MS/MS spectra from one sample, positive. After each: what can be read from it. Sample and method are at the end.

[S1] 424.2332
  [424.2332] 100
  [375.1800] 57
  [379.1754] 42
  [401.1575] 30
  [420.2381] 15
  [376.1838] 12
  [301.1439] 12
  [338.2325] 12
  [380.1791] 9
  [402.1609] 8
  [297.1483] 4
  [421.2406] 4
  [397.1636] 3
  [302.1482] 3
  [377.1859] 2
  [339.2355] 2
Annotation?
Precursor loses C2H7N to 379.1754, C3H2O3 to 338.2325. No formula scored well. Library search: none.

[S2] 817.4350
  [773.4453] 100 <C41H66NaO12+ loss of CO2>
  [817.4344] 73 <precursor>
  [92.0285] 28
What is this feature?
The ion is C42H66NaO14+. Likely class: Prenol lipids.
Structure candidates for C42H66O14 [M+Na]+, most likely first: CC1CCC2(C(=O)O)CCC3(C(=O)O)C(=CCC4C5(C)CCC(OC6OC(C)C(OC7OC(CO)C(O)C(O)C7O)C(O)C6O)C(C)(C)C5CCC43C)C2C1C 0.13; none of these 0.87

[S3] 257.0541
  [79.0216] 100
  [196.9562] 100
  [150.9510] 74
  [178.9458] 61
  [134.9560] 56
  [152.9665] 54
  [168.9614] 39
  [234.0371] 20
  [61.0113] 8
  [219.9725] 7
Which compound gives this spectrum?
Likely inorganic or metal-containing ion.

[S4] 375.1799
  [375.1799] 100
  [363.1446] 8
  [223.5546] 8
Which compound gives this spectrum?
Tentative composition C21H27O6+. A better scan would help confirm this.

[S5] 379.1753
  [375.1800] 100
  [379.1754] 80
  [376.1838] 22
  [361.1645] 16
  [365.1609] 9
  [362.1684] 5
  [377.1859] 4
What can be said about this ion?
The ion is C20H27O7+. A better scan would help confirm this. Much of the strong signal is not assigned to this ion.

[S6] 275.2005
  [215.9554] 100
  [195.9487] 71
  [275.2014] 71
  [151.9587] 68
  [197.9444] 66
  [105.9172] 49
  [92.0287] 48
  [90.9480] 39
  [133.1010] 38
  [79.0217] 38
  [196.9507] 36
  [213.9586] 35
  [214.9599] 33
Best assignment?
The ion is C18H27O2+. A better scan would help confirm this. Much of the strong signal is not assigned to this ion.

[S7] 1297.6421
  [127.0388] 100 <C6H7O3+>
  [411.1144] 80 <C15H23O13+>
  [105.0183] 71 <C3H5O4+>
  [97.0286] 51 <C5H5O2+>
  [145.0495] 50 <C6H9O4+>
  [231.0495] 43 <C9H11O7+>
  [92.0253] 27 <C6H4O+•>
  [249.0603] 26 <C9H13O8+>
  [109.0285] 25 <C6H5O2+>
Annotation?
Tentative composition C61H101O29+. Likely class: Prenol lipids.

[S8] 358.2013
  [313.1434] 100 <C19H21O4+ loss of C2H7N>
  [358.2013] 53 <precursor>
  [335.1254] 27
  [314.1465] 19
  [330.1698] 13 <C19H24NO4+ loss of C2H4>
  [336.1282] 6
  [329.1386] 5
Annotation?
Tentative composition C21H28NO4+.

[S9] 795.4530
  [469.3308] 100 <C30H45O4+>
  [85.0288] 53 <C4H5O2+>
Identity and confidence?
Likely CC1CCC2(C(=O)OC3OC(CO)C(O)C(O)C3O)CCC3(C(=O)O)C(=CCC4C5(C)CCC(OC6OC(C)C(O)C(O)C6O)C(C)(C)C5CCC43C)C2C1C or a close isomer (C42H66O14, [M+H]+). Likely class: Prenol lipids. A better scan would help confirm this.
Structure candidates for C42H66O14 [M+H]+, most likely first: CC1CCC2(C(=O)O)CCC3(C(=O)O)C(=CCC4C5(C)CCC(OC6OC(C)C(O)C(OC7OC(CO)C(O)C(O)C7O)C6O)C(C)(C)C5CCC43C)C2C1C 0.22; CC1CCC2(C(=O)O)CCC3(C(=O)O)C(=CCC4C5(C)CCC(OC6OC(C)C(OC7OC(CO)C(O)C(O)C7O)C(O)C6O)C(C)(C)C5CCC43C)C2C1C 0.06; CC1CCC2(C(=O)OC3OC(CO)C(O)C(O)C3O)CCC3(C(=O)O)C(=CCC4C5(C)CCC(OC6OC(C)C(O)C(O)C6O)C(C)(C)C5CCC43C)C2C1C 0.05; none of these 0.67

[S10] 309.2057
  [291.1955] 100 <C18H27O3+ loss of H2O>
  [101.0031] 70
Identity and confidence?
The ion is C18H29O4+. A better scan would help confirm this.
Structure candidates for C18H28O4 [M+H]+, most likely first: C=CCC1OC2OC3(C)CCC4C(C)CCC(C1C)C24OO3 0.10; CC1(CCC(=O)O)C(=O)CCC2C1CCC1(C)C(O)CCC21 0.05; 9-J1-PhytoP, CCC1C(=O)C=CC1C=CC(O)CCCCCCCC(=O)O 0.03; none of these 0.82

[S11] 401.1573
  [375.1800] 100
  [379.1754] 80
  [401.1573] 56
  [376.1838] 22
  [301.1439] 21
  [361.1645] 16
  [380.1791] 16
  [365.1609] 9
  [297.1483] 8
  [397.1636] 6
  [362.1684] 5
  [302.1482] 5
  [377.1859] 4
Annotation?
The ion is C20H26NaO7+. A better scan would help confirm this. Much of the strong signal is not assigned to this ion.

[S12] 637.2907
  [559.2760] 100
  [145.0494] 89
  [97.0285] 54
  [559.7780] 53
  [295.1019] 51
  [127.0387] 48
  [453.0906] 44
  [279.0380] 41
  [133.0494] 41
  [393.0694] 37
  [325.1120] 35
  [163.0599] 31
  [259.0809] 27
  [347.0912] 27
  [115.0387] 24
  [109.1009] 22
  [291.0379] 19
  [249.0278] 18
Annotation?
Low-mass fragments fit 163.0599 C6H11O5+, 145.0494 C6H9O4+, 133.0494 C5H9O4+, 127.0387 C6H7O3+, 115.0387 C5H7O3+, 109.1009 C8H13+, 97.0285 C5H5O2+. Commonly read as 163.0599 (hexose oxonium), though other structures fit. No formula scored well. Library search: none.

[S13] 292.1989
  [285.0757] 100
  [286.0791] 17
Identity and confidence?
The ion is C18H27O3+. The selected precursor is its M+1 isotope peak.

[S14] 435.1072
  [435.1071] 100 <precursor>
  [135.0440] 19 <C8H7O2+>
  [403.0804] 6 <C23H15O7+ loss of CH4O>
  [358.0811] 5
  [390.0736] 3 <C22H14O7+•>
  [165.0546] 3 <C9H9O3+>
  [374.0784] 3 <C22H14O6+•>
  [92.0279] 2
Which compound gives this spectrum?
C24H19O8+; most likely C24H18O8 as [M+H]+. No structure assigned.

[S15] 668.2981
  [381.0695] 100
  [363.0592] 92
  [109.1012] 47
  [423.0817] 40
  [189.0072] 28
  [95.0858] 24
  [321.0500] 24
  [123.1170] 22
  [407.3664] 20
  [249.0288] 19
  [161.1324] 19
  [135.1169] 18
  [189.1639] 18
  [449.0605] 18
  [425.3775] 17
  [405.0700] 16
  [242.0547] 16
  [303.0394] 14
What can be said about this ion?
Low-mass fragments fit 161.1324 C12H17+, 135.1169 C10H15+, 123.1170 C9H15+, 109.1012 C8H13+, 95.0858 C7H11+. No formula scored well. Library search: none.

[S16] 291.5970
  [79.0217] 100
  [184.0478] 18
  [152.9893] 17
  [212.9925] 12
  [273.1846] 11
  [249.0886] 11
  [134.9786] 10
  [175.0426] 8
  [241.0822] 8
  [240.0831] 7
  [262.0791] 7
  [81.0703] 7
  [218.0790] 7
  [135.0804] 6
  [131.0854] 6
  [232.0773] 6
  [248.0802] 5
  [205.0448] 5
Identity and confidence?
Low-mass fragments fit 81.0703 C6H9+. No formula scored well. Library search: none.

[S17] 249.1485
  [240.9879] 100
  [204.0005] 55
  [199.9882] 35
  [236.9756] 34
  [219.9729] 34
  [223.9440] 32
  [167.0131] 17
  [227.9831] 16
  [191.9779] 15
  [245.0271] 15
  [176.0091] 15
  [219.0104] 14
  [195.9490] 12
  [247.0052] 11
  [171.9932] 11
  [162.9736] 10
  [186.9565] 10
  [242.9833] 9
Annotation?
The ion is C15H21O3+. A better scan would help confirm this. Much of the strong signal is not assigned to this ion.

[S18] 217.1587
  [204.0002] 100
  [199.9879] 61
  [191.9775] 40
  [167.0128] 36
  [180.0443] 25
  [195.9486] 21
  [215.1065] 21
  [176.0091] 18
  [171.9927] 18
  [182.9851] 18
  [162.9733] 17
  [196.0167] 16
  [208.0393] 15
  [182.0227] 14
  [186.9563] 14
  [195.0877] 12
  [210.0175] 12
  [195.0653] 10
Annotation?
Tentative composition C15H21O+. May be an in-source fragment. Much of the strong signal is not assigned to this ion.

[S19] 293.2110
  [107.0856] 100 <C8H11+>
  [275.2001] 79 <C18H27O2+ loss of H2O>
Identity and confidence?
The ion is C18H29O3+. A better scan would help confirm this.

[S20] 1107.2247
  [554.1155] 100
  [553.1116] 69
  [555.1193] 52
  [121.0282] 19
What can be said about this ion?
Tentative composition C62H41O20+. The selected precursor is its M+2 isotope peak.

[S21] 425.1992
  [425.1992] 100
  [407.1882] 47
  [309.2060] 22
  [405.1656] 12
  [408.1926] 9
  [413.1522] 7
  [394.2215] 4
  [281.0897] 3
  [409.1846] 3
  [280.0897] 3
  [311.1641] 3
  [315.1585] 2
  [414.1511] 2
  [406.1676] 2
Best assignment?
Precursor loses H2O to 407.1882. Ranked ion formulas (unconfirmed): C22H33O6S+ (41% of fragment height). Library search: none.

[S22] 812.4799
  [92.0275] 100
  [469.3309] 64 <C30H45O4+>
  [85.0287] 41 <C4H5O2+>
Identity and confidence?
C42H70NO14+; most likely C42H66O14 as [M+NH4]+. No structure assigned.
Structure candidates for C42H66O14 [M+NH4]+, most likely first: CC1CCC2(C(=O)OC3OC(CO)C(O)C(O)C3O)CCC3(C(=O)O)C(=CCC4C5(C)CCC(OC6OC(C)C(O)C(O)C6O)C(C)(C)C5CCC43C)C2C1C 0.06; CC1OC(OC2CCC3(C)C(CCC4(C)C3CC=C3C5CC(C)(C)CCC5(C(=O)OC5OC(CO)C(O)C(O)C5O)CCC34C(=O)O)C2(C)C)C(O)C(O)C1O 0.04; CC1OC(OC2C(CO)OC(OC3CCC4(C)C(CCC5(C)C4CC=C4C6CC(C)(C(=O)O)CCC6(C(=O)O)CCC45C)C3(C)C)C(O)C2O)C(O)C(O)C1O 0.04; none of these 0.86

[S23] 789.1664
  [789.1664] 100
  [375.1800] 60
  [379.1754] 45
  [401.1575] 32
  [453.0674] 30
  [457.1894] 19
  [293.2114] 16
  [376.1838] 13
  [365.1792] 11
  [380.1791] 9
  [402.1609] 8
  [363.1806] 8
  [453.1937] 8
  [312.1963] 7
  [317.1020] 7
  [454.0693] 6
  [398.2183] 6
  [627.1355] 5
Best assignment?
Tentative composition C39H33O18+. A better scan would help confirm this.

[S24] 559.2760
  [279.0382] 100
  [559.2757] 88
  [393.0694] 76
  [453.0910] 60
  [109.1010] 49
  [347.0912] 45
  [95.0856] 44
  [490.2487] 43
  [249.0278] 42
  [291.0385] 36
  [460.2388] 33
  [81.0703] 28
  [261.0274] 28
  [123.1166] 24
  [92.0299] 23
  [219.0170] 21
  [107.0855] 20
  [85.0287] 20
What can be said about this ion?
Low-mass fragments fit 123.1166 C9H15+, 109.1010 C8H13+, 107.0855 C8H11+, 95.0856 C7H11+, 85.0287 C4H5O2+, 81.0703 C6H9+. No formula scored well. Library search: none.

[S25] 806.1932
  [789.1664] 100 <C39H33O18+ loss of NH3>
  [790.1703] 44
  [453.0674] 30 <C19H17O13+>
  [275.2008] 28
  [806.1932] 25 <precursor>
  [293.2114] 16
  [791.1733] 12
  [365.1792] 11
  [363.1806] 8
  [312.1963] 7 <C20H26NO2+>
  [317.1020] 7 <C17H17O6+>
  [454.0693] 6
  [398.2183] 6
  [627.1355] 5 <C30H27O15+>
  [400.2169] 4
  [452.2645] 4
  [792.1750] 4
  [276.2043] 4
What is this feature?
Tentative composition C39H36NO18+. This ion alone may not settle the call.
